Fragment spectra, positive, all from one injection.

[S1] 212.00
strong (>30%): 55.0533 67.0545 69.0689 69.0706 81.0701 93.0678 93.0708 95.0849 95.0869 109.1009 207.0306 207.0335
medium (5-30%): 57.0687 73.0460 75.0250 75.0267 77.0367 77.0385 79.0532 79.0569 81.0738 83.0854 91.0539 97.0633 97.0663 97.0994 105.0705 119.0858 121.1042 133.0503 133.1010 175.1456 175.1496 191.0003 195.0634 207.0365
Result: By mass alone: 77.0385 C6H5+. tR 12.7 min.

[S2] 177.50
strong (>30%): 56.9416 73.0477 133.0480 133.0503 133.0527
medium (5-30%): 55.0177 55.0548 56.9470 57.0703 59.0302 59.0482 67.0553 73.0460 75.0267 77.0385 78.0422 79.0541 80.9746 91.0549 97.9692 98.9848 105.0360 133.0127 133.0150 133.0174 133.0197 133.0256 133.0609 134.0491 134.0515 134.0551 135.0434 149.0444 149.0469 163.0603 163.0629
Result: Unknown. tR 12.6 min.

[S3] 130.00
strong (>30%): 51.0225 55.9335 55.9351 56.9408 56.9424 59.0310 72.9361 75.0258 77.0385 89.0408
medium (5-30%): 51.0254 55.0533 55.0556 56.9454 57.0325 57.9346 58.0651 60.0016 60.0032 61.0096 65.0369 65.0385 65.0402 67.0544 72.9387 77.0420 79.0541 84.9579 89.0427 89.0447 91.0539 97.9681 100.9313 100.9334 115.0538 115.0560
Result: Unknown. tR 12.7 min.

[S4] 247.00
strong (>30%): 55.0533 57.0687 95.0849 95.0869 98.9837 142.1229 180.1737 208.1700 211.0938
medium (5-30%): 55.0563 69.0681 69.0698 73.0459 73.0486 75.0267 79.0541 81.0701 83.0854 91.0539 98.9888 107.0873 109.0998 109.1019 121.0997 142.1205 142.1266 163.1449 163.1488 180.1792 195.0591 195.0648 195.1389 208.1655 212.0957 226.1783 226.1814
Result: By mass alone: 91.0539 C7H7+, 79.0541 C6H7+. Commonly read as 91.0539 (benzyl or tropylium), though other structures fit. tR 12.7 min.

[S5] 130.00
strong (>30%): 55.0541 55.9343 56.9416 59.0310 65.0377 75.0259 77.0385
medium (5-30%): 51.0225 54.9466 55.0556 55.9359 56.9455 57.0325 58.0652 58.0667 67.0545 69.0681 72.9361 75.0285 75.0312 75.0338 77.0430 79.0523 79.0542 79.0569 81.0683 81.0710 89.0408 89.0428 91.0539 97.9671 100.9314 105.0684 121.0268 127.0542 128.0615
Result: Not annotated. tR 12.7 min.

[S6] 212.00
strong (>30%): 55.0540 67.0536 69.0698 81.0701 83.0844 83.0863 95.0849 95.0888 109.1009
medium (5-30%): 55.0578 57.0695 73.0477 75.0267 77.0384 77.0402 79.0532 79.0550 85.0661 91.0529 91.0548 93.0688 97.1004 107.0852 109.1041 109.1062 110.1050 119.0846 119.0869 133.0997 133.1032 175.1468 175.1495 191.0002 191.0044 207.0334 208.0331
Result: By mass alone: 77.0384 C6H5+. tR 12.7 min.

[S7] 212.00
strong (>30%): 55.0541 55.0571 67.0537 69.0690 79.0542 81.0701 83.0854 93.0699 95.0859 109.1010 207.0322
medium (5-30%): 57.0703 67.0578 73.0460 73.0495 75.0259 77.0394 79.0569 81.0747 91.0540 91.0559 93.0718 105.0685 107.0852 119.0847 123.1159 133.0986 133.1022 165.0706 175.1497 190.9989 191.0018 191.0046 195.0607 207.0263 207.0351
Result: Unknown. tR 12.7 min.

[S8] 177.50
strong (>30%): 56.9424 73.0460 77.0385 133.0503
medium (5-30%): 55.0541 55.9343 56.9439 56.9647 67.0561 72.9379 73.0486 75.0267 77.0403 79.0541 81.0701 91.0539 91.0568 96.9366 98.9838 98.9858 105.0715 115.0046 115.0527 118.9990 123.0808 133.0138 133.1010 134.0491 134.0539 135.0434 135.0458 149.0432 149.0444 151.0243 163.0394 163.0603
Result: Not annotated. tR 12.7 min.

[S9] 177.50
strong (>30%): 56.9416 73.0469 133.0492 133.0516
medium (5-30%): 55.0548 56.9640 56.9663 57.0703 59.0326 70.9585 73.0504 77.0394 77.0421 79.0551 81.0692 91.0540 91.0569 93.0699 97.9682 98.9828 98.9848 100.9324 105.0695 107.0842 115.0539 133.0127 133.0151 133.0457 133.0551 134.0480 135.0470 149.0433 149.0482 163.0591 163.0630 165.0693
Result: Unassigned. tR 12.7 min.

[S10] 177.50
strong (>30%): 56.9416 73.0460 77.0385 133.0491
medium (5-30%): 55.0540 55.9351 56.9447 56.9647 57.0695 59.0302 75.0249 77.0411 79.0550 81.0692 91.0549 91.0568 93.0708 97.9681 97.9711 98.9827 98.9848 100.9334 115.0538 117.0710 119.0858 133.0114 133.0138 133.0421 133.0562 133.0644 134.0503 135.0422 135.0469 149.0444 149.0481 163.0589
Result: No annotation. tR 12.7 min.

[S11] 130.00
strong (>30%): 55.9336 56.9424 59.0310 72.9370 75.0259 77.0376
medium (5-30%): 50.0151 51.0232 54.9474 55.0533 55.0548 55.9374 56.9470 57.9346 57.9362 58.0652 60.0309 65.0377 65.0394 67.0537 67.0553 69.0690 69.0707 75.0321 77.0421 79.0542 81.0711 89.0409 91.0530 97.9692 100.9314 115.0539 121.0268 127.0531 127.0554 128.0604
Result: Unassigned. tR 12.7 min.

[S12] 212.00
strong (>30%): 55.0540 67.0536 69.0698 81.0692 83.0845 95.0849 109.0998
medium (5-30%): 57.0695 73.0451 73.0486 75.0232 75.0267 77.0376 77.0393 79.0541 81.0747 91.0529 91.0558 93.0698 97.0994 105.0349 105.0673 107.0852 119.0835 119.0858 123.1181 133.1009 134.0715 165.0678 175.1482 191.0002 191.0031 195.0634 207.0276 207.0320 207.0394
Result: Unassigned. tR 12.7 min.

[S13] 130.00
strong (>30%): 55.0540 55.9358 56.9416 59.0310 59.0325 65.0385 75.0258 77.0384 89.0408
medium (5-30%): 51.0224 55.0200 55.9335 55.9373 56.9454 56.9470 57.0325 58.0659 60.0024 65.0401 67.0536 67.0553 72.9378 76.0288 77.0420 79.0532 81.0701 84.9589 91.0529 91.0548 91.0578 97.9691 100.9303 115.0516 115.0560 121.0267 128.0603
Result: Not annotated. tR 12.7 min.

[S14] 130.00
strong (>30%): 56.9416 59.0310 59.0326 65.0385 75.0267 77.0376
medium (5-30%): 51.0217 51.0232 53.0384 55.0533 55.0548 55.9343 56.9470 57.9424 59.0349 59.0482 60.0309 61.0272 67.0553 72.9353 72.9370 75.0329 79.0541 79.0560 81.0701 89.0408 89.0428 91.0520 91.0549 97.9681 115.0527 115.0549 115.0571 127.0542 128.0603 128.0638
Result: Not annotated. tR 12.6 min.

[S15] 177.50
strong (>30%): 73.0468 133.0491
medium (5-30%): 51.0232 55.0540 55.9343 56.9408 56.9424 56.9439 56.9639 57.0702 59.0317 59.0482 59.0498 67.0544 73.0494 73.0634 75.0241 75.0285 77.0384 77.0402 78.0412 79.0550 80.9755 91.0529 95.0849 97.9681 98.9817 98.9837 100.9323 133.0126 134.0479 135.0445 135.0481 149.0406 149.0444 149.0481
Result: Unknown. tR 12.7 min.

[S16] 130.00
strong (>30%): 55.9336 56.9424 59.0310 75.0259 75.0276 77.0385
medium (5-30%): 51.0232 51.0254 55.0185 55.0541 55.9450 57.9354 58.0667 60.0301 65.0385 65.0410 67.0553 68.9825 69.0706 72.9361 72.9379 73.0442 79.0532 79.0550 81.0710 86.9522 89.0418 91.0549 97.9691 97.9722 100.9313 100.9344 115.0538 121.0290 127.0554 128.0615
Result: Unknown. tR 12.7 min.

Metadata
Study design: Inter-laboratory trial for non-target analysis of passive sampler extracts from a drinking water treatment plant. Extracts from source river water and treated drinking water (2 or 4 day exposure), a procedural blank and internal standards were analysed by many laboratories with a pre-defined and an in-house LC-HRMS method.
Run details: method: in-house method, reversed-phase LC-HRMS; run type: blank
